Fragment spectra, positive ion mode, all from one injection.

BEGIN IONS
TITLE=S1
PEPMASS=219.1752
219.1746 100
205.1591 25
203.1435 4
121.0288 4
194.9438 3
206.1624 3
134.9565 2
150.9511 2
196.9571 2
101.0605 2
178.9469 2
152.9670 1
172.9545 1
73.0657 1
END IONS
Tentative composition C15H23O+. Retention 0.2 min.

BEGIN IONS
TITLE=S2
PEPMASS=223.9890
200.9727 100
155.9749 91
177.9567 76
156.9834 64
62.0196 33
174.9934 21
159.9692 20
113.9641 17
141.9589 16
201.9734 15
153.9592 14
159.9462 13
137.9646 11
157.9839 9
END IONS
Likely inorganic or metal-containing ion. Retention 0.2 min.

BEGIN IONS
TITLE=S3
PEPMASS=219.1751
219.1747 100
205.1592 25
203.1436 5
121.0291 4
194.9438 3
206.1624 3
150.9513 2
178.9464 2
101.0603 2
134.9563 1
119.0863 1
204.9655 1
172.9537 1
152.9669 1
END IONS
Assigned ions: 205.1592 C14H21O+, 203.1436 C14H19O+, 119.0863 C9H11+. Tentative composition C15H23O+. Retention 0.4 min.

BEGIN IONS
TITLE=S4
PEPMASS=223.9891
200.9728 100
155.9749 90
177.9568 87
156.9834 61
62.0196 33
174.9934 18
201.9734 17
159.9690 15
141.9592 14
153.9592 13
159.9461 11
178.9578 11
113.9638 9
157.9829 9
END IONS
Likely inorganic or metal-containing ion. Retention 0.4 min.

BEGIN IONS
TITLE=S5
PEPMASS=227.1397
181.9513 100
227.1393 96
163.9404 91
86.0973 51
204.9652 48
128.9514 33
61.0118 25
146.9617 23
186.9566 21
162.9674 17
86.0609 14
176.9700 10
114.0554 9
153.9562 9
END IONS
Fragments with one fitting formula: 114.0554 C5H8NO2+, 86.0973 C5H12N+, 86.0609 C4H8NO+. No formula scored well. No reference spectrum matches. Retention 0.5 min.

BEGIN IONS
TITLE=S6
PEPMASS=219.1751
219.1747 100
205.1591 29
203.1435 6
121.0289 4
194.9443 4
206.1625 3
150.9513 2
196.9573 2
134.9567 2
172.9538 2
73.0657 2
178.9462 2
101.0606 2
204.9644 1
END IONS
Tentative composition C15H23O+. Retention 0.5 min.

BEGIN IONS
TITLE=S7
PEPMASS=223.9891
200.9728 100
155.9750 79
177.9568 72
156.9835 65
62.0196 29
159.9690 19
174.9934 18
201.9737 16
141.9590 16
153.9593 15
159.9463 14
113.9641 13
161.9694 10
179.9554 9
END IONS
Likely inorganic or metal-containing ion. Retention 0.6 min.

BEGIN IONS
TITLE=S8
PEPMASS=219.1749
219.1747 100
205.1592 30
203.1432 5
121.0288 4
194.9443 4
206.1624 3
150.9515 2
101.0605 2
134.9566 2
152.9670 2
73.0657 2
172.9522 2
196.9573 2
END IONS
Fragment formulas: 205.1592 C14H21O+, 203.1432 C14H19O+, 73.0657 C4H9O+. Tentative composition C15H23O+. Retention 0.9 min.

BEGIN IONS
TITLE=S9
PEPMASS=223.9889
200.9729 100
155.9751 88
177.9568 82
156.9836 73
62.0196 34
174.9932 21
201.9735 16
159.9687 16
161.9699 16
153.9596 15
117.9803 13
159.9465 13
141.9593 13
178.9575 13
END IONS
Likely inorganic or metal-containing ion. Retention 0.9 min.

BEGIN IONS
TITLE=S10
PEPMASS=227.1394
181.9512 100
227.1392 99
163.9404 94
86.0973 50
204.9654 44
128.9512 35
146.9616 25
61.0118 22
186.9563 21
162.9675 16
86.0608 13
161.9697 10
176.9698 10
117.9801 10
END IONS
Fragments with one fitting formula: 86.0973 C5H12N+, 86.0608 C4H8NO+. No formula scored well. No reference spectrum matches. Retention 1.1 min.

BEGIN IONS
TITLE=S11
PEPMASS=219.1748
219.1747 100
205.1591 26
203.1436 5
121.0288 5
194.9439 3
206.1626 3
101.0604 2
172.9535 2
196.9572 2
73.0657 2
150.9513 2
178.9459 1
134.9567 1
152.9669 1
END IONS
Tentative composition C15H23O+. Retention 1.2 min.

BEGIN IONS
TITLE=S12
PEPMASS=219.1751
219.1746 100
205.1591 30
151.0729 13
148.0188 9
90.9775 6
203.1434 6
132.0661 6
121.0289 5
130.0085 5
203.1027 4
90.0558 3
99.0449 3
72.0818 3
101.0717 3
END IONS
Tentative composition C15H23O+. Retention 1.4 min.

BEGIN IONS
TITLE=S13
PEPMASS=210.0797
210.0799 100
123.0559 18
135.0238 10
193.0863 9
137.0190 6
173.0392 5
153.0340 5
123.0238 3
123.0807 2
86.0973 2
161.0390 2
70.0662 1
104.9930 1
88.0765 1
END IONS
Tentative composition C7H16NO4S+. This scan alone may not settle the call. Retention 1.5 min.

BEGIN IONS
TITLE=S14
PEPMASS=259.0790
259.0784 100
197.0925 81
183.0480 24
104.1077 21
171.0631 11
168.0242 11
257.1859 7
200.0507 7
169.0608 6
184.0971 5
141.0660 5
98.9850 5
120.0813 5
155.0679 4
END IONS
Fragments with one fitting formula: 169.0608 C7H9N2O3+, 141.0660 C6H9N2O2+. No formula scored well. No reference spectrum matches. Retention 1.5 min.

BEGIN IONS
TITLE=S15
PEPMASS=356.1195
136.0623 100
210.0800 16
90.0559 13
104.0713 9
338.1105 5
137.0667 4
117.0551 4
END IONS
C13H18N5O7+; most likely C13H17N5O7 as [M+H]+. No structure assigned. This scan alone may not settle the call. Retention 1.5 min.

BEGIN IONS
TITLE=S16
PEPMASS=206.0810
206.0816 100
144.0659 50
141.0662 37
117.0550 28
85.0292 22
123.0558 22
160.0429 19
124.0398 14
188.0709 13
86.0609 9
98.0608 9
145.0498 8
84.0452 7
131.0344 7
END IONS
Mass differences fit H2O to 188.0709. C11H12NO3+; most likely C11H11NO3 as [M+H]+. No structure assigned. Retention 1.5 min.

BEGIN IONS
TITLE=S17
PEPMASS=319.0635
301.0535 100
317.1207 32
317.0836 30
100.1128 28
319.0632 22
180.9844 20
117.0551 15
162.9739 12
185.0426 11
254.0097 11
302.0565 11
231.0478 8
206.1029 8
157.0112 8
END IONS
Mass differences fit H2O to 301.0535. Fragments with one fitting formula: 117.0551 C5H9O3+, 100.1128 C6H14N+. No formula scored well. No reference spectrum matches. Retention 1.6 min.

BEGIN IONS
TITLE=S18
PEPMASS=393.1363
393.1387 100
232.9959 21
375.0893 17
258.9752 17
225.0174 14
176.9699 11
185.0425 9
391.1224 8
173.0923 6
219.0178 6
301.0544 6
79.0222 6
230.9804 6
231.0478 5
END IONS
Fragments with one fitting formula: 173.0923 C7H13N2O3+. No formula scored well. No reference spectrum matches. Retention 1.6 min.

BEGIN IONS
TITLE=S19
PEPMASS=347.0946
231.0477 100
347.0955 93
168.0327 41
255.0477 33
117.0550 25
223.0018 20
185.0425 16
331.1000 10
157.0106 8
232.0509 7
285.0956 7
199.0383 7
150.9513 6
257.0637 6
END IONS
Mass differences fit C6H10O5 to 185.0425. Fragment formulas: 285.0956 C11H18NaO7+, 255.0477 C9H12NaO7+, 231.0477 C7H12NaO7+, 185.0425 C6H10NaO5+, 157.0106 C4H6NaO5+, 117.0550 C5H9O3+. C12H20NaO10+; most likely C12H20O10 as [M+Na]+. No structure assigned. Retention 1.6 min.

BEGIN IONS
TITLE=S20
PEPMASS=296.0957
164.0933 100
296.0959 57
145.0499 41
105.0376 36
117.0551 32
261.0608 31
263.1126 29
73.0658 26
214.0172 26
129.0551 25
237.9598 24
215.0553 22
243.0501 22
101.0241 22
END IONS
Mass differences fit H2O + NH3 to 261.0608. Fragments with one fitting formula: 117.0551 C5H9O3+, 101.0241 C4H5O3+, 73.0658 C4H9O+. Candidate ion formulas, none certain: C14H18NO4S+ (59% of fragment height). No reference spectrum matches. Retention 1.7 min.

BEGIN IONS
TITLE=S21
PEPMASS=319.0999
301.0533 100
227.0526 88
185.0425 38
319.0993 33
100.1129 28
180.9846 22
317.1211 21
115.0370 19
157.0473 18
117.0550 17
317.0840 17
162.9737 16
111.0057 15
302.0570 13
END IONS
Mass differences fit C6H10O5 to 157.0473. Tentative composition C11H20NaO9+. This scan alone may not settle the call. Retention 1.7 min.

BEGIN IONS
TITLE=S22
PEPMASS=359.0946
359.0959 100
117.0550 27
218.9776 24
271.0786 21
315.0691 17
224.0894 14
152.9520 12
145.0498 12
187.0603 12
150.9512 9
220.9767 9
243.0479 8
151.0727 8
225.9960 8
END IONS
Fragments with one fitting formula: 117.0550 C5H9O3+. No formula scored well. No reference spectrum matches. Retention 1.7 min.

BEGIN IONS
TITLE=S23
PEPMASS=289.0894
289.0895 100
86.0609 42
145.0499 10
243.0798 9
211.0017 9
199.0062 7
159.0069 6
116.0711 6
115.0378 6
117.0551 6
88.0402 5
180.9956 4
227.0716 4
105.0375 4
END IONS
Tentative composition C10H18NaO8+. This scan alone may not settle the call. Retention 1.7 min.

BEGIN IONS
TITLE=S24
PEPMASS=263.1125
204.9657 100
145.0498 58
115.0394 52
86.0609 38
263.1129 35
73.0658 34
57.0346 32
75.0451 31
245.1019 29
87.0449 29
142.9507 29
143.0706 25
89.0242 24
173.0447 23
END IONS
Mass differences fit H2O to 245.1019. Fragments with one fitting formula: 115.0394 C5H7O3+, 89.0242 C3H5O3+, 87.0449 C4H7O2+, 86.0609 C4H8NO+, 75.0451 C3H7O2+, 73.0658 C4H9O+, 57.0346 C3H5O+. No formula scored well. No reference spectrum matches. Retention 1.7 min.

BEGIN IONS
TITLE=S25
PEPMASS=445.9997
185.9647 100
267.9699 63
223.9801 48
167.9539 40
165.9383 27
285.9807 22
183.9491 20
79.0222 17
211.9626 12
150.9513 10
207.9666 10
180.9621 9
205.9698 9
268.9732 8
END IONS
Likely inorganic or metal-containing ion. Retention 1.7 min.

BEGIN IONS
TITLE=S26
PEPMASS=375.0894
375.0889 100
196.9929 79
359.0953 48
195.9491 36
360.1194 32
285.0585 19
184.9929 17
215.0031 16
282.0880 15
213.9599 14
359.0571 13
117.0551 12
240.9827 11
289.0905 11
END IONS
Mass differences fit C3H2O3 to 289.0905. Tentative composition C13H20NaO11+. Another ion of the same compound would help confirm this. Retention 1.7 min.

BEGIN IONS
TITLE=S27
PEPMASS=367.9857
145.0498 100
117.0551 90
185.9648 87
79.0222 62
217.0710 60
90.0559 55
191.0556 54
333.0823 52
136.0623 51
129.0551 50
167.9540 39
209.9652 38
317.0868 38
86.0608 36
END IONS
Fragments with one fitting formula: 117.0551 C5H9O3+, 90.0559 C3H8NO2+, 86.0608 C4H8NO+. Candidate ion formulas, none certain: C9H12N3O7P2S+ (85% of fragment height). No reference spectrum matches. Retention 1.7 min.

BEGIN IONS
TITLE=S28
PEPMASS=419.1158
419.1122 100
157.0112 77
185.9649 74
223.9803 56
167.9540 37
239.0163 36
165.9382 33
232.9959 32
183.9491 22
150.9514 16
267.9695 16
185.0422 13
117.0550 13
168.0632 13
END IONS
Fragments with one fitting formula: 117.0550 C5H9O3+. No formula scored well. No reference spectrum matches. Retention 1.7 min.

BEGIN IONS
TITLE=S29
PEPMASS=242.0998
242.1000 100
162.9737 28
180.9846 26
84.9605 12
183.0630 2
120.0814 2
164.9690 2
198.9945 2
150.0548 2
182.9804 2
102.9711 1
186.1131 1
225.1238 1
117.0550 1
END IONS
Composition C9H17NNaO5+; not identified further. Another ion of the same compound would help confirm this. Retention 1.8 min.

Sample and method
Sample origin: Fusarium fujikuroi
Instrument: Q Exactive
This injection: treatment: unconditioned medium control; medium: high-nitrogen ICI medium (60 mM NH4NO3); material: culture extract
Title: Fusarium
